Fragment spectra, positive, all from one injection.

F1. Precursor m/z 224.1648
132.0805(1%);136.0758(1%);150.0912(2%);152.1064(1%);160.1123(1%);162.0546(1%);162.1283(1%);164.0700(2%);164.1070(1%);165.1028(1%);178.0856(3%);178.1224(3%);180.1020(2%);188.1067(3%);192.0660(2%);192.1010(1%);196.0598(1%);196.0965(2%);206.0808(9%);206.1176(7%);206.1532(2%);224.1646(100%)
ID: Ion formula probably C13H22NO2+. Elutes at 130 s.

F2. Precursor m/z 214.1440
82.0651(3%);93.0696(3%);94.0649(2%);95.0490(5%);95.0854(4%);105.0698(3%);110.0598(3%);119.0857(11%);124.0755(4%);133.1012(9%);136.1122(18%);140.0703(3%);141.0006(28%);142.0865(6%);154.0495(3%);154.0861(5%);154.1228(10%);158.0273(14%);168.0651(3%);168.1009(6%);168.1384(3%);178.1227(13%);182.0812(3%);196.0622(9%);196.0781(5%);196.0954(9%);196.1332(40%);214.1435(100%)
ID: Peaks explained: 196.1332 C11H18NO2+, 136.1122 C9H14N+. Ion C11H20NO3+, likely [M+H]+ of C11H19NO3; structure open. Elutes at 140 s.

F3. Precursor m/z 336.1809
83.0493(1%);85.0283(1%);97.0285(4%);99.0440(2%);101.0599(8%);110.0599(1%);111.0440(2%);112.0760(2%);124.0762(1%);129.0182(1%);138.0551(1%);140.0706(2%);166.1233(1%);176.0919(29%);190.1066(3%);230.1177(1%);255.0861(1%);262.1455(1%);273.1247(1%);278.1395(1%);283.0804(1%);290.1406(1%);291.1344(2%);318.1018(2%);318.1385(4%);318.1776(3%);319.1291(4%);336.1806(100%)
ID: Ion formula probably C18H26NO5+. This spectrum alone may not be enough to confirm it. Elutes at 130 s.

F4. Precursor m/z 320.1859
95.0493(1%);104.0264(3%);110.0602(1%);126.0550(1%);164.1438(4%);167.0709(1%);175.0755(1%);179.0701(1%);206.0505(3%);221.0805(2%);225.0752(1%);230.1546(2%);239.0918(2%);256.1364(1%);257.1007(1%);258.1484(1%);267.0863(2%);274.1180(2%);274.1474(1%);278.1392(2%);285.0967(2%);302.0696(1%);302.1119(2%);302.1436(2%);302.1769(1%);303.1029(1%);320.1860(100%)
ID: Ion formula probably C18H26NO4+. This scan alone may not settle the call. Elutes at 138 s.

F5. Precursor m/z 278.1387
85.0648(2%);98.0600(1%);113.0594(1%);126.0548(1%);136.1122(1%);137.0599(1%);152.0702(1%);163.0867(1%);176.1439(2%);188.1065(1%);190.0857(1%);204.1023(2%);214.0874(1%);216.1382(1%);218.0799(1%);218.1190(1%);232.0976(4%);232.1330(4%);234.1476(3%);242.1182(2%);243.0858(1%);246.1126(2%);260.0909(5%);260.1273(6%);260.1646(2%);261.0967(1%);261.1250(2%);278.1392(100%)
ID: Ion C15H20NO4+, likely [M+H]+ of C15H19NO4; structure open. Elutes at 124 s.

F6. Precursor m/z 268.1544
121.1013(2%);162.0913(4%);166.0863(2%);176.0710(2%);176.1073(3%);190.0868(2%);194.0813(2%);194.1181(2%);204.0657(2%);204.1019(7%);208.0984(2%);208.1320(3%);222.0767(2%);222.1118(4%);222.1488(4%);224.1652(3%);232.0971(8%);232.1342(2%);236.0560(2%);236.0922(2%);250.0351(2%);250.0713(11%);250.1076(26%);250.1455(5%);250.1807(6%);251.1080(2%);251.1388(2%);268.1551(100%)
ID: Fragment formulas: 222.1488 C13H20NO2+, 222.1118 C12H16NO3+, 204.1019 C12H14NO2+, 162.0913 C10H12NO+. Ion formula C14H22NO4+; adduct and structure open. Elutes at 154 s.

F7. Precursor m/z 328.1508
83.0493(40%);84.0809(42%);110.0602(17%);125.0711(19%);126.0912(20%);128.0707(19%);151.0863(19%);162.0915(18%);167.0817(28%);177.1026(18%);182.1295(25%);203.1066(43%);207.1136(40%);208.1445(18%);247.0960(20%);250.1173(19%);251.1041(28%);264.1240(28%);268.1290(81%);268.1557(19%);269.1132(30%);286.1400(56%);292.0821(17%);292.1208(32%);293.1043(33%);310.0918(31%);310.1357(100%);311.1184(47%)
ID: Precursor loses C2H2O to 286.1400, C2H4O2 to 268.1290, C8H13NO5 to 125.0711. Small ions: 167.0817 C8H11N2O2+, 84.0809 C5H10N+, 83.0493 C5H7O+. Commonly read as 84.0809 (lysine or pipecolate immonium), though other structures fit. Elutes at 152 s.

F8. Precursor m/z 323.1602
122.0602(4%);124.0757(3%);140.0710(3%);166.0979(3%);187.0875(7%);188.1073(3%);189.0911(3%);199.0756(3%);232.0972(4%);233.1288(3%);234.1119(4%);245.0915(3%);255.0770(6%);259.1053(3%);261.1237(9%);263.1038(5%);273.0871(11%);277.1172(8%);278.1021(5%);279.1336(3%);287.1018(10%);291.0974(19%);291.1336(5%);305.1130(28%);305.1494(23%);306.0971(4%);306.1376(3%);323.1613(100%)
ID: Ion formula probably C16H23N2O5+. This spectrum alone may not be enough to confirm it. Elutes at 155 s.

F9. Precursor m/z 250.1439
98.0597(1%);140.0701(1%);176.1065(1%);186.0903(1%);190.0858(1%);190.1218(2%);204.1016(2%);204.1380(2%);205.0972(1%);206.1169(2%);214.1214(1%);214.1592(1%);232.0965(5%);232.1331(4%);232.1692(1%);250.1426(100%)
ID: Ion formula C14H20NO3+; adduct and structure open. Elutes at 118 s.

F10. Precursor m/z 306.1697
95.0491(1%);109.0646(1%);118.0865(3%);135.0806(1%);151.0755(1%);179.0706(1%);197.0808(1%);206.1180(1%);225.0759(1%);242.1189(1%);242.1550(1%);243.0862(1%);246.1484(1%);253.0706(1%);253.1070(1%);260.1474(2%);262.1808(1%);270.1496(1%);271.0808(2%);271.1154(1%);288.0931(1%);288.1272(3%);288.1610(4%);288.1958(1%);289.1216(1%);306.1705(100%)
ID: Ion formula probably C17H24NO4+. Elutes at 149 s.

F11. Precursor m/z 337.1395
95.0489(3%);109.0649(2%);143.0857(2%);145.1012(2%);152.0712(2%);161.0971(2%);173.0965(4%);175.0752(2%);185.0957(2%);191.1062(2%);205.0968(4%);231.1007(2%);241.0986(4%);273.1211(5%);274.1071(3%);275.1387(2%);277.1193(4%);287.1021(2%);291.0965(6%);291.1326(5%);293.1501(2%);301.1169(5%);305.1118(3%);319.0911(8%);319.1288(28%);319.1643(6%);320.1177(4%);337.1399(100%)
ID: Ion C16H21N2O6+, likely [M+H]+ of C16H20N2O6; structure open. Elutes at 115 s.

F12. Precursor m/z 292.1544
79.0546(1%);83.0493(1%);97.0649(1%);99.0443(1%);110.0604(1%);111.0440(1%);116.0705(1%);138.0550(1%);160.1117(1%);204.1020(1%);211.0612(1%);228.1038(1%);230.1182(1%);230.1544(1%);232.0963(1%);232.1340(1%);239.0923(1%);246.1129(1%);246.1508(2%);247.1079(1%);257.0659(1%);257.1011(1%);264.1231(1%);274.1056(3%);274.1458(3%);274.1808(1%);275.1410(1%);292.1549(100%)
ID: Assigned ions: 264.1231 C14H18NO4+, 232.1340 C14H18NO2+. Ion formula probably C16H22NO4+. Elutes at 151 s.
Possible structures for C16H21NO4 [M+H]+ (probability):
  0.15 4-cyano-4-(3,4-dimethoxyphenyl)-5-methylhexanoic acid, COc1ccc(C(C#N)(CCC(=O)O)C(C)C)cc1OC
  0.85 none of these

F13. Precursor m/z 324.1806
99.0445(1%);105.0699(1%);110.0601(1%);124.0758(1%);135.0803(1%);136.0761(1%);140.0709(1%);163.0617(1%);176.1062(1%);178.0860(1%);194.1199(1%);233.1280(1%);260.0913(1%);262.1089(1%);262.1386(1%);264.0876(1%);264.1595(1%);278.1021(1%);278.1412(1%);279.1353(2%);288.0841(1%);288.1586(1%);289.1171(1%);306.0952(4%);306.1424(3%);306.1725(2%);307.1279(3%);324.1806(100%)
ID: Ion formula probably C17H26NO5+. This spectrum alone may not be enough to confirm it. Elutes at 120 s.

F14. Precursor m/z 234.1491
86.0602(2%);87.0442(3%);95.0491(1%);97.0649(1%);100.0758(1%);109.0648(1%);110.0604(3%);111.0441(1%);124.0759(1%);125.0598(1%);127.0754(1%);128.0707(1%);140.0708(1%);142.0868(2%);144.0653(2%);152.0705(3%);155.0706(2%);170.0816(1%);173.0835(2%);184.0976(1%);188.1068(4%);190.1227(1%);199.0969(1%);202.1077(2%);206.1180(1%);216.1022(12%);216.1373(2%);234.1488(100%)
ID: Assigned ions: 188.1068 C12H14NO+, 152.0705 C8H10NO2+, 87.0442 C4H7O2+. Ion formula C14H20NO2+; adduct and structure open. Elutes at 143 s.

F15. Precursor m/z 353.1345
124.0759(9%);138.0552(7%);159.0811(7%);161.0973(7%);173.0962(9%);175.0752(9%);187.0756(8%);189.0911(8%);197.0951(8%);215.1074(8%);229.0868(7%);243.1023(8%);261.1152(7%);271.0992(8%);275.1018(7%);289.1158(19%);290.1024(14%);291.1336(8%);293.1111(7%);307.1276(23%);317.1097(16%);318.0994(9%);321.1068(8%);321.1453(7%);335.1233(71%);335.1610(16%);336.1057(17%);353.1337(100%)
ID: Ion formula probably C16H21N2O7+. Elutes at 145 s.

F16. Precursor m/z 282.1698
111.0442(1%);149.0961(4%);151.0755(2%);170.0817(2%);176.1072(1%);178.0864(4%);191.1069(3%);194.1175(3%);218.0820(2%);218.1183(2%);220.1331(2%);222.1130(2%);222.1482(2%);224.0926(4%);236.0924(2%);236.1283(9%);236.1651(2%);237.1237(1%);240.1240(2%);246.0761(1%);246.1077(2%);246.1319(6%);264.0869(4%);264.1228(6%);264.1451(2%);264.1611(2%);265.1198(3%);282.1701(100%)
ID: Ion C15H24NO4+, likely [M+H]+ of C15H23NO4; structure open. Elutes at 120 s.

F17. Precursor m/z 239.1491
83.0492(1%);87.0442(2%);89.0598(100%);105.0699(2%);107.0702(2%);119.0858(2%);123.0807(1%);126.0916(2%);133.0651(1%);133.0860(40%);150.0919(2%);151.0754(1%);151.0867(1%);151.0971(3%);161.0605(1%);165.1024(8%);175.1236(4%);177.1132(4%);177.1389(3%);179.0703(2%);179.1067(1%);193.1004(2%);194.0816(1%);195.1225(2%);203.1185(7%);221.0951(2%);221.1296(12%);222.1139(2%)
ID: Main product ions: 177.1132 C8H17O4+, 133.0860 C6H13O3+, 89.0598 C4H9O2+. Likely pentaethylene glycol, OCCOCCOCCOCCOCCO (C10H22O6, [M+H]+). Likely class: Organooxygen compounds. Elutes at 136 s.
Possible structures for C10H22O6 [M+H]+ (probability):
  0.81 pentaethylene glycol, OCCOCCOCCOCCOCCO
  0.19 none of these

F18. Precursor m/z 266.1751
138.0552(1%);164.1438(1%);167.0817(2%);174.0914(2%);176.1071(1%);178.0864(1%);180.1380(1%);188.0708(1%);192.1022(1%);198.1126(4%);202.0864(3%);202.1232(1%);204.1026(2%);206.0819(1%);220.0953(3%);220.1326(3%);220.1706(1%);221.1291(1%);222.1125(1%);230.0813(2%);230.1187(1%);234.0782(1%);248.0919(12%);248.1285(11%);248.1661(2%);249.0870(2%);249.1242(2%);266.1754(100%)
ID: Ion formula C15H24NO3+; adduct and structure open. Elutes at 148 s.

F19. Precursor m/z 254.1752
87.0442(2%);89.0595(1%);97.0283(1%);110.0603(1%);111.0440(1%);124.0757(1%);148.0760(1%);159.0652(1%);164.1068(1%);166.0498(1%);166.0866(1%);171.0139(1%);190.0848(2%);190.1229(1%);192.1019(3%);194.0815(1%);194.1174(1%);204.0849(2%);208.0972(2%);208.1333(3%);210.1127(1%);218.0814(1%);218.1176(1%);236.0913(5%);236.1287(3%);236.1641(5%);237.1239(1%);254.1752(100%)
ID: Ion C14H24NO3+, likely [M+H]+ of C14H23NO3; structure open. Elutes at 143 s.

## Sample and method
Organism listed for the study: Coral reef
Material: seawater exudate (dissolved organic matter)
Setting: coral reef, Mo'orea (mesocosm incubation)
Title: IIN - Coral Reef Metabolites Moorea
MassIVE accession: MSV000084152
